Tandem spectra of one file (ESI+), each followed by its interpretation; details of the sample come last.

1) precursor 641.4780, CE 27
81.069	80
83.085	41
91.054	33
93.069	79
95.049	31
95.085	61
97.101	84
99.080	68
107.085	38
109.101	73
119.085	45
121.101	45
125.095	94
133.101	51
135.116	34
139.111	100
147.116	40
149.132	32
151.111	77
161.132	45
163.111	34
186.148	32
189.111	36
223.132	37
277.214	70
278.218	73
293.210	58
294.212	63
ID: By mass alone: 161.132 C12H17+, 149.132 C11H17+, 147.116 C11H15+, 135.116 C10H15+, 133.101 C10H13+, 121.101 C9H13+, 119.085 C9H11+, 109.101 C8H13+, 107.085 C8H11+, 97.101 C7H13+, 95.085 C7H11+, 93.069 C7H9+, 91.054 C7H7+, 83.085 C6H11+, 81.069 C6H9+. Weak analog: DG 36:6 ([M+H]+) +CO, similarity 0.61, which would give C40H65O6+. Retention time: 342 s.

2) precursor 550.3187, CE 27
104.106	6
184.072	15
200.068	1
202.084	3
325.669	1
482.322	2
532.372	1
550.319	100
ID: By mass alone: 104.106 C5H14NO+. Formula candidates: C28H49NNaO6S+ (score 0.09, explains 84%). Retention time: 353 s.

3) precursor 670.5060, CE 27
89.059	7 = C4H9O2+
133.085	7 = C6H13O3+
283.261	100 = C18H35O2+
ID: Tentatively CCCCCCCCCCCCCCCC(=O)OCCOCCOCCOCCOCCOCCOCCOCCOCCO or a related isomer (C34H68O11, [M+NH4]+). Class: Fatty Acyls. (p = 0.70). Retention time: 347 s.
Ranked candidates for C34H68O11 [M+NH4]+: CCCCCCCCCCCCCCCC(=O)OCCOCCOCCOCCOCCOCCOCCOCCOCCO, p=70% | other, p=30%

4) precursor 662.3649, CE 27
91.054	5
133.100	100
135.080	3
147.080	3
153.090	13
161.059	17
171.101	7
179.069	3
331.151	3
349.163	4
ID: By mass alone: 133.100 C10H13+. Formula candidates: C28H56NO16+ (score 0.15, explains 92%). Retention time: 344 s.

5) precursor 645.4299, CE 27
89.059	5
133.085	3
133.100	5 = C10H13+
147.079	5 = C10H11O+
165.051	3
180.111	4
191.103	21 = C10H16NaO2+
195.098	14 = C9H16NaO3+
208.105	2
221.113	40 = C11H18NaO3+
263.124	100 = C13H20NaO4+
317.207	4
333.201	22 = C18H30NaO4+
334.210	4
335.217	9 = C18H32NaO4+
351.212	3
645.425	11 = C36H62NaO8+ (precursor)
ID: Best ion formula, uncertain: C36H62NaO8+. Another ion of the same compound would help confirm this. (p = 0.54). Retention time: 354 s.

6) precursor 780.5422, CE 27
89.059	3
99.043	3
133.085	5 = C6H13O3+
155.069	3
184.072	14
309.277	100 = C20H37O2+
ID: Likely formula C40H74O13 ([M+NH4]+, ion C40H78NO13+). This scan alone may not settle the call. (p = 0.76). Retention time: 345 s.

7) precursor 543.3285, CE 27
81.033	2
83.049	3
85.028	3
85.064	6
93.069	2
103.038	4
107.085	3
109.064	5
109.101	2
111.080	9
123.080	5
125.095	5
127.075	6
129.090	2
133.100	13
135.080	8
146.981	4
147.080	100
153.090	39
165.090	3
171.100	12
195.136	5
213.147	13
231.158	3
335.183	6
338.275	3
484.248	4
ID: By mass alone: 133.100 C10H13+. Formula candidates: C32H47O7+ (score 0.10, explains 93%); C27H47N2O9+ (score 0.10, explains 97%). Retention time: 353 s.

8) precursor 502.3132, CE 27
81.070	6 = C6H9+
85.064	4
91.054	3
93.069	4 = C7H9+
95.085	8 = C7H11+
105.069	3
107.085	7 = C8H11+
109.064	3
109.101	5 = C8H13+
111.080	7 = C7H11O+
119.085	4
121.101	5 = C9H13+ from *c1ccc(CCC)cc1
123.116	4
125.095	3
127.075	4
133.100	100 = C10H13+
135.116	4 = C10H15+
145.100	2
147.079	3
147.116	4
149.095	23 = C10H13O+
149.132	3
153.090	10 = C9H13O2+
159.116	2
161.132	3
171.101	21 = C9H15O3+
175.147	2
189.111	15 = C9H17O4+
ID: [M+NH4]+ of C29H40O6, probably CCCc1ccc(C2OC(C(O)CO)C3OC(c4ccc(CCC)cc4)OC(CCC)C3O2)cc1. Class: Benzene and substituted derivatives. (p = 0.77). Retention time: 354 s.
Ranked candidates for C29H40O6 [M+NH4]+: CCCc1ccc(C2OC(C(O)CO)C3OC(c4ccc(CCC)cc4)OC(CCC)C3O2)cc1, p=77% | other, p=23%

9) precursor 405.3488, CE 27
81.070	19 = C6H9+
95.085	29 = C7H11+
107.085	18 = C8H11+
109.101	23 = C8H13+
119.085	17 = C9H11+
121.101	20 = C9H13+
123.116	15 = C9H15+
133.100	12 = C10H13+
135.116	17 = C10H15+
145.100	14 = C11H13+
147.116	18 = C11H15+
149.132	15 = C11H17+
159.116	21 = C12H15+
161.132	17 = C12H17+
163.147	11 = C12H19+
173.131	17 = C13H17+
175.147	12 = C13H19+
185.131	11 = C14H17+
187.147	13 = C14H19+
199.147	11 = C15H19+
201.163	11 = C15H21+
213.162	14 = C16H21+
215.178	10 = C16H23+
241.193	10 = C18H25+
255.209	10 = C19H27+
267.209	11 = C20H27+
281.224	10 = C21H29+
405.349	100 = C30H45+ (precursor)
ID: Best ion formula, uncertain: C30H45+. (p = 0.69). Retention time: 353 s.

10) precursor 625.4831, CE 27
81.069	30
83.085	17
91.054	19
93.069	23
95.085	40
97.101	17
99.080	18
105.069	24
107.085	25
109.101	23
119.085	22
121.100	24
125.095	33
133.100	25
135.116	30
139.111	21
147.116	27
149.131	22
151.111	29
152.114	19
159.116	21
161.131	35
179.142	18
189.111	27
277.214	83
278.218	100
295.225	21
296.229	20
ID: By mass alone: 147.116 C11H15+, 135.116 C10H15+, 109.101 C8H13+, 107.085 C8H11+, 97.101 C7H13+, 95.085 C7H11+, 83.085 C6H11+, 81.069 C6H9+. Retention time: 346 s.

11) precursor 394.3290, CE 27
81.069	3
86.096	100 = C5H12N+
89.059	4
95.085	5 = C7H11+
109.101	4
123.116	2
132.101	100 = C6H14NO2+
133.085	3
161.131	2
195.122	5
245.225	2
348.323	5 = C23H42NO+ loss of CH2O2
353.264	2
377.260	5
ID: Likely the lipid FA 18:2 amide of leucine (C24H43NO3, [M+H]+). (p = 0.77). Retention time: 343 s.

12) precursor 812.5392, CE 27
86.096	3
184.072	100 = C5H15NO4P+
812.538	3 = C44H79NO10P+ (precursor)
ID: Likely the lipid PC 36:5;O2 (C44H78NO10P, [M+H]+). (p = 0.72). Retention time: 346 s.

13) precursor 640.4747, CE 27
81.033	21 = C5H5O+
81.070	51 = C6H9+
83.085	32 = C6H11+
91.054	22 = C7H7+
93.069	45 = C7H9+
95.049	25 = C6H7O+
95.085	50 = C7H11+
97.101	59 = C7H13+
99.080	32 = C6H11O+
105.069	23 = C8H9+
107.085	43 = C8H11+
109.101	45 = C8H13+
119.085	33 = C9H11+
121.101	35 = C9H13+
125.095	91 = C8H13O+
133.100	37 = C10H13+
135.116	29 = C10H15+
139.111	69 = C9H15O+
147.116	32 = C11H15+
149.132	22 = C11H17+
151.111	46 = C10H15O+
156.112	25
161.131	31 = C12H17+
189.111	44 = C9H17O4+
193.121	24 = C12H17O2+
223.131	43 = C13H19O3+
277.214	100 = C18H29O2+
293.209	65 = C18H29O3+
ID: Best ion formula, uncertain: C36H66NO8+. (p = 0.51). Retention time: 348 s.

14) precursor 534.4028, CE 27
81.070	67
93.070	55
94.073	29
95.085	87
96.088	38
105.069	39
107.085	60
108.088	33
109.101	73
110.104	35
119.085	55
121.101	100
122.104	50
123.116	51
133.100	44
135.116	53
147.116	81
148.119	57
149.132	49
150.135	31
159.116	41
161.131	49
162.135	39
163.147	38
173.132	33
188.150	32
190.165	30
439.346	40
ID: By mass alone: 173.132 C13H17+, 149.132 C11H17+, 147.116 C11H15+, 135.116 C10H15+, 133.100 C10H13+, 123.116 C9H15+, 121.101 C9H13+, 119.085 C9H11+, 109.101 C8H13+, 107.085 C8H11+, 105.069 C8H9+, 95.085 C7H11+, 93.070 C7H9+, 81.070 C6H9+. Retention time: 345 s.

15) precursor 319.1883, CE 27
81.070	26 = C6H9+
83.049	7 = C5H7O+
83.085	18 = C6H11+
85.064	15 = C5H9O+
85.101	39 = C6H13+
91.054	11 = C7H7+
93.069	10 = C7H9+
95.049	6 = C6H7O+
95.085	12 = C7H11+
97.101	13 = C7H13+
99.043	20 = C5H7O2+
101.023	9 = C4H5O3+
103.075	61 = C5H11O2+
107.085	9 = C8H11+
109.064	20 = C7H9O+
109.101	13 = C8H13+
111.080	10 = C7H11O+
127.074	13 = C7H11O2+
133.100	100 = C10H13+
137.095	7 = C9H13O+
147.080	33 = C10H11O+
148.832	7
148.842	15
148.852	6
149.095	38 = C10H13O+
155.106	10 = C9H15O2+
187.111	10 = C13H15O+
319.192	47 = C19H27O4+ (precursor)
ID: Likely formula C19H26O4 ([M+H]+, ion C19H27O4+). (p = 0.83). Retention time: 350 s.

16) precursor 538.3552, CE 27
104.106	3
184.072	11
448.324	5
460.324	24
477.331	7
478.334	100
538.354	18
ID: Mass differences fit C2H4O2 to 478.334. Formula candidates: C26H52NO10+ (score 0.22, explains 100%). Retention time: 343 s.

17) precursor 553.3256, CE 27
87.044	5 = C4H7O2+
89.059	18
99.043	7 = C5H7O2+
105.955	4
109.100	4
133.085	11
154.144	4
164.919	8
171.137	81 = C10H19O2+
177.112	5
185.965	4
199.168	6 = C12H23O2+
227.199	100 = C14H27O2+
260.061	4
309.277	32 = C20H37O2+
365.693	5
389.194	4
407.854	4
407.889	4
407.921	5
485.320	5
533.359	4
547.768	4
553.326	20 = C32H50KO5+ (precursor)
ID: Likely formula C32H50O5 ([M+K]+, ion C32H50KO5+). Another ion of the same compound would help confirm this. (p = 0.71). Retention time: 345 s.

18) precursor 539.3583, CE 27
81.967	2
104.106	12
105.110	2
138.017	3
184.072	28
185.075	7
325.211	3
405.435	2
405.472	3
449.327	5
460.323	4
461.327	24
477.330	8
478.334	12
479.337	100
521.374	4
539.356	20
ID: Mass differences fit C2H4O2 to 479.337. By mass alone: 104.106 C5H14NO+. Retention time: 347 s.

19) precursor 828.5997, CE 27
89.059	13 = C4H9O2+
133.085	14 = C6H13O3+
177.111	3
184.072	27
309.277	100 = C20H37O2+
353.302	2
645.466	3
ID: Tentatively CCCCCCCCC=CCCCCCCCC(=O)OCCOCCOCCOCCOCCOCCOCCOCCOCCOCCOCCOCCO or a related isomer (C42H82O14, [M+NH4]+). (p = 0.65). Retention time: 347 s.
Ranked candidates for C42H82O14 [M+NH4]+: CCCCCCCCC=CCCCCCCCC(=O)OCCOCCOCCOCCOCCOCCOCCOCCOCCOCCOCCOCCO, p=65% | other, p=35%

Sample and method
Sample origin: Helicoverpa armigera
Acquired on: Thermo Fusion Tribrid Orbitrap
Study design: Helicoverpa armigera larvae were fed an artificial diet with or without a recombinant Capsicum annuum protease inhibitor (rCanPI-7). Whole larvae were sampled at early, mid and late response times for lipidomics to study metabolic and lipid adaptation to dietary protease inhibitor stress.
Sample: method: positive mode; material: whole larvae; time: mid response (12-24 h); treatment: artificial diet with rCanPI-7 protease inhibitor; medium: artificial diet
Dataset: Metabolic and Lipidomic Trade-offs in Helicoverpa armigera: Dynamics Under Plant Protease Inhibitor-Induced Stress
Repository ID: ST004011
